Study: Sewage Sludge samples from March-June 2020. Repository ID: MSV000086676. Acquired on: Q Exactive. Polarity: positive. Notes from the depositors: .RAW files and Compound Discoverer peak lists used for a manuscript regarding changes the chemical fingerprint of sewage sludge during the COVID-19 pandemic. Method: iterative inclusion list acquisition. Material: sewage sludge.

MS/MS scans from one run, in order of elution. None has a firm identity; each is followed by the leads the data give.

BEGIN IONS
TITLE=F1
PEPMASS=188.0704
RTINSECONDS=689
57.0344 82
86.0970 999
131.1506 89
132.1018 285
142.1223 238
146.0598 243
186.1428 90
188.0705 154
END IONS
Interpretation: Tentative composition C11H10NO2+. Much of the strong signal is not assigned to this ion.

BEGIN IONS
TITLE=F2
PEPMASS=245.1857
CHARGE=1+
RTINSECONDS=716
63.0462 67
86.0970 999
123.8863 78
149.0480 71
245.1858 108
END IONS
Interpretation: C12H25N2O3+; most likely C12H24N2O3 as [M+H]+. No structure assigned. Class: Carboxylic acids and derivatives. (p = 0.90).
Chance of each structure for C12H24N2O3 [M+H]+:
Leucylleucine, CC(C)CC(N)C(=O)NC(CC(C)C)C(=O)O (0.30)
H-Leu-Ile-OH, CCC(C)C(NC(=O)C(N)CC(C)C)C(=O)O (0.05)
2-[[(2S,3S)-2-amino-3-methylpentanoyl]amino]hexanoic acid, CCCCC(NC(=O)C(N)C(C)CC)C(=O)O (0.04)
H-Ile-Leu-OH, CCC(C)C(N)C(=O)NC(CC(C)C)C(=O)O (0.04)
none of these (0.57)
Peak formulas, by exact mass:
245.1858 precursor
86.0970 C5H12N+

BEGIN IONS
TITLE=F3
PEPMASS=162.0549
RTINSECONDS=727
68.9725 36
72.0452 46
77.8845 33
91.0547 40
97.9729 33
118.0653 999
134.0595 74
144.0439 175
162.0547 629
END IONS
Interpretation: Tentatively Indole-3-carboxylic acid, O=C(O)c1c[nH]c2ccccc12 (C9H7NO2, [M+H]+). (p = 0.57).
Chance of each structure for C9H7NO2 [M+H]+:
Indole-3-carboxylic acid, O=C(O)c1c[nH]c2ccccc12 (0.57)
Indole-2-carboxylic acid, O=C(O)c1cc2ccccc2[nH]1 (0.03)
none of these (0.40)
Peak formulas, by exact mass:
162.0547 precursor
144.0439 C9H6NO+ (H2O lost)
134.0595 C8H8NO+ (CO lost)
118.0653 C8H8N+ (CO2 lost)

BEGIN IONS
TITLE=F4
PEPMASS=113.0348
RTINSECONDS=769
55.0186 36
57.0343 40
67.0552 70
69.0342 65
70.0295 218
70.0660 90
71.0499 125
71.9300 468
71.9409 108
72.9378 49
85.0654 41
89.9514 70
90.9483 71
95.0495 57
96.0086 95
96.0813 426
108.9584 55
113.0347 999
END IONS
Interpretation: Tentative composition C4H5N2O2+.

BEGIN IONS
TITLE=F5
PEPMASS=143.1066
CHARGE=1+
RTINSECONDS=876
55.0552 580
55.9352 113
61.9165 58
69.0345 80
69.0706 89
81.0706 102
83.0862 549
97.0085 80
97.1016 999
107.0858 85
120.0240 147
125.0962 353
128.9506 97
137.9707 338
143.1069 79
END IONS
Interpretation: Tentatively gamma-Octanolactone, CCCCC1CCC(=O)O1 (C8H14O2, [M+H]+). (p = 0.51).
Chance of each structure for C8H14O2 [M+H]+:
gamma-Octanolactone, CCCCC1CCC(=O)O1 (0.51)
CCCC1CCCC(=O)O1 (0.17)
none of these (0.32)
Peak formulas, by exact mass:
143.1069 precursor
125.0962 C8H13O+ (H2O lost)
107.0858 C8H11+ (2 H2O lost)
97.1016 C7H13+ (CH2O2 lost)
83.0862 C6H11+ (C2H4O2 lost)
81.0706 C6H9+ (C2H6O2 lost)
69.0706 C5H9+ (C3H6O2 lost)
69.0345 C4H5O+ (C4H10O lost)
55.0552 C4H7+ (C4H8O2 lost)

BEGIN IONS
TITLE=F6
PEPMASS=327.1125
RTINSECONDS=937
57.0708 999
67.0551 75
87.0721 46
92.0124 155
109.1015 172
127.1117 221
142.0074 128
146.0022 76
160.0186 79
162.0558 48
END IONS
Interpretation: Fragments with one fitting formula: 127.1117 C8H15O+, 109.1015 C8H13+. Formula: undetermined. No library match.

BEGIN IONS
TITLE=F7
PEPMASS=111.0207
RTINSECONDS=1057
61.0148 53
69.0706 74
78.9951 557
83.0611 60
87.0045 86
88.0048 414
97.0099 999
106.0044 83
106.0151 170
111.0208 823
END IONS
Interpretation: Precursor loses CH4O to 78.9951. Formula: undetermined. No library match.

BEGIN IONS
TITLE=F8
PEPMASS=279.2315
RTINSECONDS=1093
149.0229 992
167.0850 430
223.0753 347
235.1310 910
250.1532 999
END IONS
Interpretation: Tentative composition C18H31O2+.

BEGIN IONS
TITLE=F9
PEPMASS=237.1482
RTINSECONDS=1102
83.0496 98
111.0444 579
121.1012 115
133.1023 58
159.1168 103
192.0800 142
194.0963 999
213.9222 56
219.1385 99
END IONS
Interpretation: Ion formula C14H21O3+; adduct and structure open.

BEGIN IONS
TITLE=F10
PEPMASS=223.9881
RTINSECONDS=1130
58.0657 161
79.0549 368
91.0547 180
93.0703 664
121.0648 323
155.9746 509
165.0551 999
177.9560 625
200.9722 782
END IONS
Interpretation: Reads as inorganic or metal-containing ion. This scan alone may not settle the call. (p = 0.78)

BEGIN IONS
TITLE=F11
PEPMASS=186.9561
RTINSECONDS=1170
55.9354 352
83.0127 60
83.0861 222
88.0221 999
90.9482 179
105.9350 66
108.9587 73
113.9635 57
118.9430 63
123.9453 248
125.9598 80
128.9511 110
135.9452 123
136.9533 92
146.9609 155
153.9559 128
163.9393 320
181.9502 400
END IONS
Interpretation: Reads as inorganic or metal-containing ion. (p = 0.80)

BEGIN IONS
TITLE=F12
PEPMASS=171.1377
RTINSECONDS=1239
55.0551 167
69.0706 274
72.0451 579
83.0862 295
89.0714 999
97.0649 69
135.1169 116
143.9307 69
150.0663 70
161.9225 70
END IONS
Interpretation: C10H19O2+; most likely C10H18O2 as [M+H]+. No structure assigned.

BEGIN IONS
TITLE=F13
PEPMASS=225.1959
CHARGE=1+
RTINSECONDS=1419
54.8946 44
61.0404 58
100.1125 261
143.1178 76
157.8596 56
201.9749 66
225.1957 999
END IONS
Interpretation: Tentatively Dicyclohexylurea, O=C(NC1CCCCC1)NC1CCCCC1 (C13H24N2O, [M+H]+). (p = 0.62).
Chance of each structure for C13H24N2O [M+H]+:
Dicyclohexylurea, O=C(NC1CCCCC1)NC1CCCCC1 (0.62)
none of these (0.38)
Peak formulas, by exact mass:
225.1957 precursor
143.1178 C7H15N2O+ (C6H10 lost)
100.1125 C6H14N+

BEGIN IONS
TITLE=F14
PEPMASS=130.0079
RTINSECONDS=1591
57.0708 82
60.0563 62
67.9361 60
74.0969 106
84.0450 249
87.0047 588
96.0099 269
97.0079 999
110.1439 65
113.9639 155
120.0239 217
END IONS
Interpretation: Formula: undetermined. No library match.

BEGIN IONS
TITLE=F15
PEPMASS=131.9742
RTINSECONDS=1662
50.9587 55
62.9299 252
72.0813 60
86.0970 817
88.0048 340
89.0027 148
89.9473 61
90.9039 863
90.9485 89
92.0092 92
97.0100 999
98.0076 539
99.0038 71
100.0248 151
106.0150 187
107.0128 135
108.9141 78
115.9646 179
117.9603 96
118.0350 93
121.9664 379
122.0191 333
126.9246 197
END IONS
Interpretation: Formula: undetermined. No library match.

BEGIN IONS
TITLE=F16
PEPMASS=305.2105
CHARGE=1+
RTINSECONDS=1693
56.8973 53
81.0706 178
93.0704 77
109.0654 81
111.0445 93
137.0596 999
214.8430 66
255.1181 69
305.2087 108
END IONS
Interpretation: C19H29O3+; most likely C19H28O3 as [M+H]+. No structure assigned. This scan alone may not settle the call. (p = 0.70).
Chance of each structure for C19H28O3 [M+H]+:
[8]-Shogaol, CCCCCCCC=CC(=O)CCc1ccc(O)c(OC)c1 (0.29)
1-(4-hydroxy-3-methoxyphenyl)-10-methylundec-8-en-3-one, COc1cc(CCC(=O)CCCCC=CC(C)C)ccc1O (0.06)
1-(4-hydroxy-3-methoxyphenyl)dodec-3-en-5-one, CCCCCCCC(=O)C=CCCc1ccc(O)c(OC)c1 (0.04)
none of these (0.61)
Peak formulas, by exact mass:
305.2087 precursor
137.0596 C8H9O2+
111.0445 C6H7O2+
109.0654 C7H9O+
93.0704 C7H9+
81.0706 C6H9+

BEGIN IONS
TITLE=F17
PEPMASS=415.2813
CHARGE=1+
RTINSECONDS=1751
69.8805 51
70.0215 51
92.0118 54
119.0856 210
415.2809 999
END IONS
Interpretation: Tentative composition C24H40NaO4+. (p = 0.53).
Peak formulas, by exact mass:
415.2809 precursor
119.0856 C9H11+

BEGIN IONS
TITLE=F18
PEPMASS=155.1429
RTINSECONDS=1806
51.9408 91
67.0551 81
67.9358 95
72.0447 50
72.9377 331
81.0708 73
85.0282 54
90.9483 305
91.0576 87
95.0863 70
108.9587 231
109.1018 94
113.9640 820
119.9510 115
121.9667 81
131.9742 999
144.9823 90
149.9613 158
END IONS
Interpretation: C10H19O+; most likely C10H18O as [M+H]+. No structure assigned. Much of the strong signal is not assigned to this ion.

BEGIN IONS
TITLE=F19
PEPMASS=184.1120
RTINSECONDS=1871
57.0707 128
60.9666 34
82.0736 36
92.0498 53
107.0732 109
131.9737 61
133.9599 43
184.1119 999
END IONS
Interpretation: C13H14N+; most likely C13H13N as [M+H]+. No structure assigned. (p = 0.86).
Chance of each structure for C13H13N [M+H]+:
3-Methyl-N-phenylaniline, Cc1cccc(Nc2ccccc2)c1 (0.09)
3-[4-(2-methylpropyl)phenyl]prop-2-ynenitrile, CC(C)Cc1ccc(C#CC#N)cc1 (0.04)
none of these (0.87)
Peak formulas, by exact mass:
184.1119 precursor
107.0732 C7H9N+•
92.0498 C6H6N+ (C7H8 lost)
57.0707 C4H9+
